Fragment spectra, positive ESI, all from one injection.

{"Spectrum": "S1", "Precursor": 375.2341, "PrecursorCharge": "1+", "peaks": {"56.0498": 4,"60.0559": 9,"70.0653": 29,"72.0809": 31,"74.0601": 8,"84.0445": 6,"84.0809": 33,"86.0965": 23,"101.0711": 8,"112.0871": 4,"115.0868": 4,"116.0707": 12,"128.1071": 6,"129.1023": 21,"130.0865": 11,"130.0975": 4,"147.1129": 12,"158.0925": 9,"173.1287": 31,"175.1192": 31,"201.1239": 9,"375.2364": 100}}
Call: [M+H]+ of C15H30N6O5; a weak lead is threonylvalylarginine, CC(C)C(NC(=O)C(N)C(C)O)C(=O)NC(CCCN=C(N)N)C(=O)O or something close to it. Class: Polypeptides. Estimated probability 0.51. Retention 0.4 min.
Fragment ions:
375.2364 C15H31N6O5+ precursor
201.1239 C9H17N2O3+
175.1192 C6H15N4O2+
173.1287 C8H17N2O2+
158.0925 C6H12N3O2+
147.1129 C6H15N2O2+
130.0975 C5H12N3O+
130.0865 C6H12NO2+
129.1023 C6H13N2O+
128.1071 C7H14NO+
116.0707 C5H10NO2+
115.0868 C5H11N2O+
112.0871 C5H10N3+
101.0711 C4H9N2O+
86.0965 C5H12N+
84.0809 C5H10N+
84.0445 C4H6NO+
74.0601 C3H8NO+
72.0809 C4H10N+
70.0653 C4H8N+
56.0498 C3H6N+
Candidates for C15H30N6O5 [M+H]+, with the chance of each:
threonylvalylarginine, CC(C)C(NC(=O)C(N)C(C)O)C(=O)NC(CCCN=C(N)N)C(=O)O (39%)
not listed (61%)

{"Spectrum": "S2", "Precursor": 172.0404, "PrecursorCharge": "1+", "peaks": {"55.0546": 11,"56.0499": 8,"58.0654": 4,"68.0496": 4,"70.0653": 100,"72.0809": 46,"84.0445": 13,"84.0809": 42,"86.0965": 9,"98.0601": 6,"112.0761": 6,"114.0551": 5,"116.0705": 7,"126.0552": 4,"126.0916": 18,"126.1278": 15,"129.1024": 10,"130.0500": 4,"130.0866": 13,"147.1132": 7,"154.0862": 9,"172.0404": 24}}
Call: Tentatively Methionine, CSCCC(N)C(=O)O (C5H11NO2S, [M+Na]+). Estimated probability 0.66. Retention 0.4 min.
Fragment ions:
172.0404 C5H11NNaO2S+ precursor
116.0705 C5H10NO2+ loss of HNaS
114.0551 C5H8NO2+ loss of H3NaS
98.0601 C5H8NO+ loss of H3NaOS
84.0809 C5H10N+ loss of HNaO2S
84.0445 C4H6NO+ loss of CH5NaOS
72.0809 C4H10N+ loss of CHNaO2S
70.0653 C4H8N+
68.0496 C4H6N+
58.0654 C3H8N+
56.0499 C3H6N+
55.0546 C4H7+
Candidates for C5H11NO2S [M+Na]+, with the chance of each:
Methionine, CSCCC(N)C(=O)O (66%)
not listed (34%)

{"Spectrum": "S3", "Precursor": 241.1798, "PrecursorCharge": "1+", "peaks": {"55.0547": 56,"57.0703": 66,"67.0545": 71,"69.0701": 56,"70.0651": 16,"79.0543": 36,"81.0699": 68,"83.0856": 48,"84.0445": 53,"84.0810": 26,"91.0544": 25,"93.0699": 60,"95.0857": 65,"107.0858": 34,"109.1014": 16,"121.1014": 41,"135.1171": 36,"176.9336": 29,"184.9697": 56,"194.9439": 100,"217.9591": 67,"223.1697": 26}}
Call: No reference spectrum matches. Formula: undetermined. Precursor loses H2O to 223.1697. Small ions: 135.1171 C10H15+, 121.1014 C9H13+, 109.1014 C8H13+, 107.0858 C8H11+, 95.0857 C7H11+, 93.0699 C7H9+, 83.0856 C6H11+, 81.0699 C6H9+, 79.0543 C6H7+, 69.0701 C5H9+, 67.0545 C5H7+, 57.0703 C4H9+, 55.0547 C4H7+. Retention 6.6 min.

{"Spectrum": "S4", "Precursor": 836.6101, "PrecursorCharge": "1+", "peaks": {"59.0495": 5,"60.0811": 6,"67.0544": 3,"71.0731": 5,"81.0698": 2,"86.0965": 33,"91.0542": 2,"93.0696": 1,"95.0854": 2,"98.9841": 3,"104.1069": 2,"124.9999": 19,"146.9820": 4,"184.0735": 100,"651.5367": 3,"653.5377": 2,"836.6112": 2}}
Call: A weak lead: PC 40:6, C48H84NO8P, [M+H]+. What was isolated is the M+2 isotope of that ion. Estimated probability 0.59. Retention 4.4 min.

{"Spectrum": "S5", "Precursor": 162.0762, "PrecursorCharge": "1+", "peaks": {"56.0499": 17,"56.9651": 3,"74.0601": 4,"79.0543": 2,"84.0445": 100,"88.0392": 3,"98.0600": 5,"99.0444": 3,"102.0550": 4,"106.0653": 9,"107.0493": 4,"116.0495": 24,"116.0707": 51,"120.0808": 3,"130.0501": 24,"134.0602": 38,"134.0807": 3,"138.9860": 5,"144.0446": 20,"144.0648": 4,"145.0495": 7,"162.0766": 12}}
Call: [M+H]+ of C6H11NO4; a weak lead is Glutamic acid gamma methyl ester, COC(=O)CCC(N)C(=O)O or something close to it. Class: Carboxylic acids and derivatives. Estimated probability 0.61. Retention 6.0 min.
Fragment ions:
162.0766 C6H12NO4+ precursor
130.0501 C5H8NO3+ loss of CH4O
116.0707 C5H10NO2+ loss of CH2O2
102.0550 C4H8NO2+ loss of C2H4O2
98.0600 C5H8NO+ loss of CH2O2 + H2O
84.0445 C4H6NO+ loss of C2H6O3
74.0601 C3H8NO+ loss of C3H4O3
56.0499 C3H6N+
Candidates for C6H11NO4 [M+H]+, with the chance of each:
Glutamic acid gamma methyl ester, COC(=O)CCC(N)C(=O)O (38%)
Aminoadipate, NC(CCCC(=O)O)C(=O)O (4%)
methyl glutamate, COC(=O)C(N)CCC(=O)O (3%)
not listed (55%)

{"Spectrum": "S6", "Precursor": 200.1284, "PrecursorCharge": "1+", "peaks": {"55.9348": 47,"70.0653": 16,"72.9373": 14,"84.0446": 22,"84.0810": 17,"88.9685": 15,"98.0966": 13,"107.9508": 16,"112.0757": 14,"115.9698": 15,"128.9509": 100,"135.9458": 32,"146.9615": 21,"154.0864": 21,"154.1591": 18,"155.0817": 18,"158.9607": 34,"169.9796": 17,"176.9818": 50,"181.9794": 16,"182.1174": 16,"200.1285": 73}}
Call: Best ion formula, uncertain: C10H18NO3+. The call may need more than this one scan. Much of the strong signal is not assigned to this ion. Retention 7.5 min.

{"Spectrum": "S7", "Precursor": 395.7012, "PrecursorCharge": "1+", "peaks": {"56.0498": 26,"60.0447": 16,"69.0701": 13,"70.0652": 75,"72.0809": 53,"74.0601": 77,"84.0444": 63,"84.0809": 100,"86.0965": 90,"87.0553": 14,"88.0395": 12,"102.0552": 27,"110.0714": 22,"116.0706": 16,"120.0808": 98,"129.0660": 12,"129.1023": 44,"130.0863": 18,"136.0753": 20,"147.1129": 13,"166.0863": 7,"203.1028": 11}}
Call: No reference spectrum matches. Formula: undetermined. Small ions: 147.1129 C6H15N2O2+, 130.0863 C6H12NO2+, 129.1023 C6H13N2O+, 129.0660 C5H9N2O2+, 120.0808 C8H10N+, 116.0706 C5H10NO2+, 110.0714 C5H8N3+, 102.0552 C4H8NO2+, 88.0395 C3H6NO2+, 87.0553 C3H7N2O+, 86.0965 C5H12N+, 84.0809 C5H10N+, 84.0444 C4H6NO+, 74.0601 C3H8NO+, 72.0809 C4H10N+, 70.0652 C4H8N+, 69.0701 C5H9+, 60.0447 C2H6NO+, 56.0498 C3H6N+. Often a marker: 120.0808 (phenylalanine immonium), 110.0714 (histidine immonium), 86.0965 (leucine or isoleucine immonium); isomers are possible. Retention 1.6 min.

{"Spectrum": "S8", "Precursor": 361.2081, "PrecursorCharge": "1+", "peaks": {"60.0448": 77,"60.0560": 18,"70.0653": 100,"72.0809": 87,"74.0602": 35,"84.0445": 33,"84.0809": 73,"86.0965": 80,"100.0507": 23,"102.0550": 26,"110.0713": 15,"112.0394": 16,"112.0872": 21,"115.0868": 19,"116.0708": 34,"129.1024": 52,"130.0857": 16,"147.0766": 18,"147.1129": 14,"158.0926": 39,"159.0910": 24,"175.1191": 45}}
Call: Best ion formula, uncertain: C15H29N4O6+. Estimated probability 0.69. Retention 0.7 min.
Fragment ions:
175.1191 C6H15N4O2+
159.0910 C10H11N2+
158.0926 C6H12N3O2+
147.1129 C6H15N2O2+
147.0766 C5H11N2O3+
130.0857 C6H12NO2+
129.1024 C6H13N2O+
116.0708 C5H10NO2+
115.0868 C5H11N2O+
112.0872 C5H10N3+
112.0394 C5H6NO2+
110.0713 C5H8N3+
102.0550 C4H8NO2+
100.0507 C3H6N3O+
86.0965 C5H12N+
84.0809 C5H10N+
84.0445 C4H6NO+
74.0602 C3H8NO+
72.0809 C4H10N+
70.0653 C4H8N+
60.0448 C2H6NO+

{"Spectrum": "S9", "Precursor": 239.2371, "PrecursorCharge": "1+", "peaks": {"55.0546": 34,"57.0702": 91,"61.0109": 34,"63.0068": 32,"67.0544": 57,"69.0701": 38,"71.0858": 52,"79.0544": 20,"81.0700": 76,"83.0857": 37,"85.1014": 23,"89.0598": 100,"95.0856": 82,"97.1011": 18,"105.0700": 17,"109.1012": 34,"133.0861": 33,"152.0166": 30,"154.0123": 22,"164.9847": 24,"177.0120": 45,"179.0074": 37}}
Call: Ion formula C16H31O+; adduct and structure open. Estimated probability 1.00. Retention 7.5 min.
Fragment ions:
109.1012 C8H13+
97.1011 C7H13+
95.0856 C7H11+
85.1014 C6H13+
83.0857 C6H11+
81.0700 C6H9+
79.0544 C6H7+
71.0858 C5H11+
69.0701 C5H9+
67.0544 C5H7+
57.0702 C4H9+
55.0546 C4H7+
Candidates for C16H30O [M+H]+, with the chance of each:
hexadec-1-yn-3-ol, C#CC(O)CCCCCCCCCCCCC (6%)
hexadec-1-en-5-one, C=CCCC(=O)CCCCCCCCCCC (4%)
not listed (90%)

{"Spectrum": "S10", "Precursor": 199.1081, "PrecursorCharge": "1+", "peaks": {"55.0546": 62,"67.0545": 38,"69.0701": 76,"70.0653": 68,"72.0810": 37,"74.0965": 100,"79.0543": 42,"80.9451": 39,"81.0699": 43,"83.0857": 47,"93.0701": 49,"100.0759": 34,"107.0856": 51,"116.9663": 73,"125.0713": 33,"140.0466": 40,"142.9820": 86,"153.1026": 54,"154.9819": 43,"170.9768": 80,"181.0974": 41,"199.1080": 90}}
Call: Best ion formula, uncertain: C9H15N2O3+. Estimated probability 0.79. Retention 7.3 min.
Fragment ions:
199.1080 C9H15N2O3+ precursor
181.0974 C9H13N2O2+ loss of H2O
153.1026 C8H13N2O+ loss of CH2O2
140.0466 C7H8O3+•
125.0713 C6H9N2O+ loss of C3H6O2
107.0856 C8H11+ loss of CH4N2O3
100.0759 C5H10NO+ loss of C4H5NO2
93.0701 C7H9+
83.0857 C6H11+
81.0699 C6H9+
79.0543 C6H7+
74.0965 C4H12N+
72.0810 C4H10N+
70.0653 C4H8N+
69.0701 C5H9+
67.0545 C5H7+
55.0546 C4H7+
Candidates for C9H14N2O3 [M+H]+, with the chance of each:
Metharbital, CCC1(CC)C(=O)NC(=O)N(C)C1=O (10%)
not listed (90%)

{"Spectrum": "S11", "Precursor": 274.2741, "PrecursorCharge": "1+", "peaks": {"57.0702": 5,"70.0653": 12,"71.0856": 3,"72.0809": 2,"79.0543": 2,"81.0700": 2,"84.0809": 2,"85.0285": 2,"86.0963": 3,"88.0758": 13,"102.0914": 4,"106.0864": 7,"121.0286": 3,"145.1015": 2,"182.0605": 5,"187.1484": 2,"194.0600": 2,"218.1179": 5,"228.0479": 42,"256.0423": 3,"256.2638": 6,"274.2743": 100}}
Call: Ion formula C16H36NO2+; adduct and structure open. Retention 2.8 min.

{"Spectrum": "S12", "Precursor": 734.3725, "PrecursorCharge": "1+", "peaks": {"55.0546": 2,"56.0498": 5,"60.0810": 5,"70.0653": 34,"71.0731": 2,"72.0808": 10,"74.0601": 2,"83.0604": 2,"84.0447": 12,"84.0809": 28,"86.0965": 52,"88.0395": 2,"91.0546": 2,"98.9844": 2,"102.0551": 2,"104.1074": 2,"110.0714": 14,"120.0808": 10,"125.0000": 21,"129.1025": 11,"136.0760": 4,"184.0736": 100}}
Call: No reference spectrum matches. Formula: undetermined. Small ions: 129.1025 C6H13N2O+, 120.0808 C8H10N+, 110.0714 C5H8N3+, 86.0965 C5H12N+, 84.0809 C5H10N+, 84.0447 C4H6NO+, 72.0808 C4H10N+, 70.0653 C4H8N+, 60.0810 C3H10N+, 56.0498 C3H6N+. Often a marker: 84.0809 (lysine or pipecolate immonium), 70.0653 (proline immonium); isomers are possible. Retention 6.0 min.

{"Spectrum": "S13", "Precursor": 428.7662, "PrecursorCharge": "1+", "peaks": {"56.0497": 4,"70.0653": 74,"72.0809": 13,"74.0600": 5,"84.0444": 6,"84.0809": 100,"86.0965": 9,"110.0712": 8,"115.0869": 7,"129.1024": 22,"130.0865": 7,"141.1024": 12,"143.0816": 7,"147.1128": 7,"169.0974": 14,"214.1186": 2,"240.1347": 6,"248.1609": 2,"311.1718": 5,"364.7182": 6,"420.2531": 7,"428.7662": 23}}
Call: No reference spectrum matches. Formula: undetermined. Small ions: 169.0974 C8H13N2O2+, 147.1128 C6H15N2O2+, 143.0816 C6H11N2O2+, 141.1024 C7H13N2O+, 130.0865 C6H12NO2+, 129.1024 C6H13N2O+, 115.0869 C5H11N2O+, 110.0712 C5H8N3+, 86.0965 C5H12N+, 84.0809 C5H10N+, 84.0444 C4H6NO+, 72.0809 C4H10N+, 70.0653 C4H8N+. Often a marker: 84.0809 (lysine or pipecolate immonium), 70.0653 (proline immonium); isomers are possible. Retention 1.6 min.

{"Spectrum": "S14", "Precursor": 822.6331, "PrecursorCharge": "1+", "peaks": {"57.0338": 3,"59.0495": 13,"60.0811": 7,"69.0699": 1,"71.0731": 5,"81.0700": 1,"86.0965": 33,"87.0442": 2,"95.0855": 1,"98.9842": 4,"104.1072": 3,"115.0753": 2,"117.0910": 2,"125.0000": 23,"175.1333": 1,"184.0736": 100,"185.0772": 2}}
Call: Probably PC O-40:5, C48H88NO7P, as [M+H]+. Estimated probability 0.89. Retention 3.9 min.
Fragment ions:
184.0736 C5H15NO4P+
125.0000 C2H6O4P+
98.9842 H4O4P+
86.0965 C5H12N+
60.0811 C3H10N+
59.0495 C3H7O+

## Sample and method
Source: Mus musculus
Acquired on: Q Exactive
Sample metadata: health: Chagas disease; material: cecum tissue; time: 12 days post infection; method: reverse phase C8, positive ESI, Q Exactive Plus, ddMS2; treatment: Trypanosoma cruzi infection
Study: Mice GIMap Large-Intestine Positive
